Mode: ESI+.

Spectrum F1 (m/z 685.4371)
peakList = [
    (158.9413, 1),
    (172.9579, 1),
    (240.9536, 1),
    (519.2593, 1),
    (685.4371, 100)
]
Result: Ion formula C42H63NaO4P+; adduct and structure open. This ion alone may not settle the call. RT 7.9 min.

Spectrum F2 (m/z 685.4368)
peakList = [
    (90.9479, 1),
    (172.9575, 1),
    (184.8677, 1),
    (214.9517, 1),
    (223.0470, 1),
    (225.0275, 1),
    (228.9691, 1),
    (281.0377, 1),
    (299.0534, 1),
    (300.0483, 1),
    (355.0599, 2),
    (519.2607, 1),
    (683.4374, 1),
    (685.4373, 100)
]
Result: Tentative composition C37H67O7P2+. This scan alone may not settle the call. RT 7.4 min.

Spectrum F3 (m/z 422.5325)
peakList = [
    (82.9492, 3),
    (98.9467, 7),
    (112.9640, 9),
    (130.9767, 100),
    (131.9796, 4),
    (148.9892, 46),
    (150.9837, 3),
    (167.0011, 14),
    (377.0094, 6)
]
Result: Reads as inorganic or metal-containing ion. Confidence 0.80. RT 9.7 min.

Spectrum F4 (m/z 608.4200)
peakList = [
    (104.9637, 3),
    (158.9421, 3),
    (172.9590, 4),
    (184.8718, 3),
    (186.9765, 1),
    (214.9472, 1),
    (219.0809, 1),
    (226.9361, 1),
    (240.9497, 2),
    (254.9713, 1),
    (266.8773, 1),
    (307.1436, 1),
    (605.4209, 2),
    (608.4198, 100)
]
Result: Tentative composition C31H64NO6P2+. This scan alone may not settle the call. RT 7.9 min.

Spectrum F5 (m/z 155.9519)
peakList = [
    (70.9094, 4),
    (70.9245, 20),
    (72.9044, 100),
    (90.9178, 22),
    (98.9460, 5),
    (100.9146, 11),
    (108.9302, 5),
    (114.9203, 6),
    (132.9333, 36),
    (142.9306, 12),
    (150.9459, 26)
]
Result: Reads as inorganic or metal-containing ion. Confidence 0.80. RT 9.5 min.

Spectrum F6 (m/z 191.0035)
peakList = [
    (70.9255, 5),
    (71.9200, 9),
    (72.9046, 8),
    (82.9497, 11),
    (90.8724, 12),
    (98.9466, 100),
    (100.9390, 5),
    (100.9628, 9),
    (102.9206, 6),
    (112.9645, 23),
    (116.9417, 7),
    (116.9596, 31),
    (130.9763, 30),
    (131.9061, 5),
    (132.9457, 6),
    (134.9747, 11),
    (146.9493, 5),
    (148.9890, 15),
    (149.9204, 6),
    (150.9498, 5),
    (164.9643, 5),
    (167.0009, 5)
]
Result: Reads as inorganic or metal-containing ion. Confidence 0.80. RT 9.6 min.

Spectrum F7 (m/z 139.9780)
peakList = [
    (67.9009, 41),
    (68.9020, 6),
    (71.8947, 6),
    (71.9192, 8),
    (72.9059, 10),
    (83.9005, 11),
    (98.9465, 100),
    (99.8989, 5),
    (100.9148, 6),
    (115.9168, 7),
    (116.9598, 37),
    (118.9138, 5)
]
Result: Reads as inorganic or metal-containing ion. Confidence 0.80. RT 9.6 min.

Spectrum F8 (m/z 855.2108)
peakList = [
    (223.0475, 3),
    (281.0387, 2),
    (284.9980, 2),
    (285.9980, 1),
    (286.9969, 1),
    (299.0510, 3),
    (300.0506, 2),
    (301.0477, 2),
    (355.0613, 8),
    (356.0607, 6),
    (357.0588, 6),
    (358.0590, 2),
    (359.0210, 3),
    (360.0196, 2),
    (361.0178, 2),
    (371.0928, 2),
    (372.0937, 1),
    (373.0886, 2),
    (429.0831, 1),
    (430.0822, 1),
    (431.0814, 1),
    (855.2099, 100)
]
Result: Tentative composition C42H40NaO18+. This scan alone may not settle the call. Confidence 0.76. RT 7.6 min.
Peak formulas, by exact mass: m/z 301.0477 C17H10NaO4+; m/z 357.0588 C16H14NaO8+; m/z 359.0210 C11H12NaO12+; m/z 373.0886 C17H18NaO8+; m/z 429.0831 C21H17O10+; m/z 431.0814 C17H19O13+; m/z 855.2099 C42H40NaO18+ (precursor)

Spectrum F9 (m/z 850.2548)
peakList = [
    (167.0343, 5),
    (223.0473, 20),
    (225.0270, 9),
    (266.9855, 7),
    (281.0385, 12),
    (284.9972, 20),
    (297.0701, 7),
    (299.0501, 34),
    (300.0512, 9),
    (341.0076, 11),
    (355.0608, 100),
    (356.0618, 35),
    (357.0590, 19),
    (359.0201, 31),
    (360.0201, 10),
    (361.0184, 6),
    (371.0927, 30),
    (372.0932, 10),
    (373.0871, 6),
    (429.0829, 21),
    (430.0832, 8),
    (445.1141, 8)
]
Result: Tentative composition C42H44NO18+. This ion alone may not settle the call. Confidence 0.78. RT 7.6 min.
Peak formulas, by exact mass: m/z 167.0343 C8H7O4+; m/z 223.0473 C10H9NO5+•; m/z 284.9972 C6H7NO12+•; m/z 360.0201 C12H10NO12+; m/z 361.0184 C16H9O10+; m/z 371.0927 C23H15O5+; m/z 429.0829 C21H17O10+; m/z 430.0832 C13H20NO15+; m/z 445.1141 C22H21O10+

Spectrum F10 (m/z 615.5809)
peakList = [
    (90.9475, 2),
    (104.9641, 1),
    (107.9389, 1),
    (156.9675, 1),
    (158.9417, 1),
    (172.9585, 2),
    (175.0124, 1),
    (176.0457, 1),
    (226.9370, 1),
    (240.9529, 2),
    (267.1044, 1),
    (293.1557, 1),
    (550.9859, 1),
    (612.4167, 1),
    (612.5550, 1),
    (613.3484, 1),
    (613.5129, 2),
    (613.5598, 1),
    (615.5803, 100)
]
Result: Reads as inorganic or metal-containing ion. Confidence 0.65. RT 8.9 min.

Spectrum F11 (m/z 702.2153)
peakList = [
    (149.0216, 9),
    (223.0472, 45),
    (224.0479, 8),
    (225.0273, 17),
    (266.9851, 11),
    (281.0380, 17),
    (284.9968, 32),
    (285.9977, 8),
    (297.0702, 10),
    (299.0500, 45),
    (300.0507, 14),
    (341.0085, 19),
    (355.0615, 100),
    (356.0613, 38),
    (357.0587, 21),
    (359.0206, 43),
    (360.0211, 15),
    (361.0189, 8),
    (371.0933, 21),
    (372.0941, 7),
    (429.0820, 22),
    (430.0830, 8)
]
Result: Ranked ion formulas (unconfirmed): C30H35F3N3O13+ (score 0.85, explains 100%); C32H36N3O15+ (score 0.12, explains 93%). If right, neutral C30H34F3N3O13, [M+H]+. Assuming C30H35F3N3O13+: fragment formulas: 284.9968 C7H4F3N2O7+, 225.0273 C10H4F3N2O+, 223.0472 C11H6F3N2+, 149.0216 C6H4F3O+. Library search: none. RT 6.8 min.

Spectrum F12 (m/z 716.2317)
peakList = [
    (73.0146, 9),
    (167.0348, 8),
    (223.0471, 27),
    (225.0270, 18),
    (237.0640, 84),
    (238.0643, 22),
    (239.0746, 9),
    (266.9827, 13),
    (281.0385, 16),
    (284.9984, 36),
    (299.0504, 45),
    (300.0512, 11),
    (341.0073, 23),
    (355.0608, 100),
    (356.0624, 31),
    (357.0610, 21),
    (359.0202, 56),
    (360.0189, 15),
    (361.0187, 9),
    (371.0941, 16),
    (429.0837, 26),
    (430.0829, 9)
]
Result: Ranked ion formulas (unconfirmed): C33H38N3O15+ (score 0.09, explains 92%). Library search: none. RT 7.5 min.

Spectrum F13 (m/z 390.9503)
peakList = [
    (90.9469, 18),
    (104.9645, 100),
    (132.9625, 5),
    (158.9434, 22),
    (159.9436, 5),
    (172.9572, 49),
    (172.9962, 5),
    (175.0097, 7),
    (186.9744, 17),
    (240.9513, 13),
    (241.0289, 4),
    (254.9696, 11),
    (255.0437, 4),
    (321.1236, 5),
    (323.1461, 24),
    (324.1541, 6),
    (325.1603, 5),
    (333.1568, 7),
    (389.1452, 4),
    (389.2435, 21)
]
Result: Reads as inorganic or metal-containing ion. Confidence 0.80. RT 9.0 min.

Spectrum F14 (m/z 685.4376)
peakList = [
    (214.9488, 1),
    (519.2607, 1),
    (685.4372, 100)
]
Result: Ion formula C42H63NaO4P+; adduct and structure open. This ion alone may not settle the call. RT 7.3 min.

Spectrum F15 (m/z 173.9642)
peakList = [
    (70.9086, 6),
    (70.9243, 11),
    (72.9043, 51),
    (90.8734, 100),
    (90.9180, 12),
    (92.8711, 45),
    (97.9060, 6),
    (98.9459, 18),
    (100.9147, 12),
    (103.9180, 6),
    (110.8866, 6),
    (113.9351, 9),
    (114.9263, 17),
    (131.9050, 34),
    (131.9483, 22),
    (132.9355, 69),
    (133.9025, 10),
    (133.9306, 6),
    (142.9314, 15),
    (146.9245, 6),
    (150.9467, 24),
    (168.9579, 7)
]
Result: Reads as inorganic or metal-containing ion. Confidence 0.80. RT 9.6 min.

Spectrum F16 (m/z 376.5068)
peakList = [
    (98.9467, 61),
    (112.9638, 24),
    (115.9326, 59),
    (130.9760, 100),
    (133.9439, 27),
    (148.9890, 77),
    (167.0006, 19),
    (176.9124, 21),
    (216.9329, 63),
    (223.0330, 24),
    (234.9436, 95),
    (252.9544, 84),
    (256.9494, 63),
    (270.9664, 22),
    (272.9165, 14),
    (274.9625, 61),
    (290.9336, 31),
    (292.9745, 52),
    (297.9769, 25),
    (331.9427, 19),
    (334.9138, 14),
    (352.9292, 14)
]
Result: Reads as inorganic or metal-containing ion. Confidence 0.80. RT 9.6 min.

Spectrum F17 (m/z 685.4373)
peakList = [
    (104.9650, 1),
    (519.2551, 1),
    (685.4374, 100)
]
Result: Ion formula C42H63NaO4P+; adduct and structure open. This ion alone may not settle the call. RT 8.0 min.

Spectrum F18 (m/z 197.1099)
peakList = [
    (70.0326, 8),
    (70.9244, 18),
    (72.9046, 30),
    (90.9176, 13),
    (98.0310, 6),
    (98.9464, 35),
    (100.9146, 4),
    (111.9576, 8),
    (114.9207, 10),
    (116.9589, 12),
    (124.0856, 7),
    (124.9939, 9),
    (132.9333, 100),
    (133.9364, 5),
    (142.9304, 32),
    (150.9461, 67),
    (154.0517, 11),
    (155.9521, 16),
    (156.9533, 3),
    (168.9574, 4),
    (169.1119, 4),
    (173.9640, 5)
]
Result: Reads as inorganic or metal-containing ion. This scan alone may not settle the call. Confidence 0.75. RT 9.9 min.

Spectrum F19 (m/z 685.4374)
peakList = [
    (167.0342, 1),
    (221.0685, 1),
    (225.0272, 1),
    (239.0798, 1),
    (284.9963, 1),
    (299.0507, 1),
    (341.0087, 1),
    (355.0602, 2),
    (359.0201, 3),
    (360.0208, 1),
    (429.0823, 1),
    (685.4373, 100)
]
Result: Ion formula C42H63NaO4P+; adduct and structure open. This ion alone may not settle the call. RT 8.9 min.

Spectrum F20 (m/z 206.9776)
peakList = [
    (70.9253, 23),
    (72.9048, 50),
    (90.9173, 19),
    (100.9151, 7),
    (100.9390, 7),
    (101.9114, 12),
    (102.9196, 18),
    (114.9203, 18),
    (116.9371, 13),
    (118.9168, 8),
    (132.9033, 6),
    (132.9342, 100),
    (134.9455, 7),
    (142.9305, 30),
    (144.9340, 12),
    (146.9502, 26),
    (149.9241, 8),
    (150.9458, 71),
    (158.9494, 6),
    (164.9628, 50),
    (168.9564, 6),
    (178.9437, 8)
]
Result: Reads as inorganic or metal-containing ion. Confidence 0.80. RT 9.6 min.

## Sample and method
Acquired on: impact HD
This injection: run type: pooled QC
Data set: Human Skin Microbiome Isolates
Tags: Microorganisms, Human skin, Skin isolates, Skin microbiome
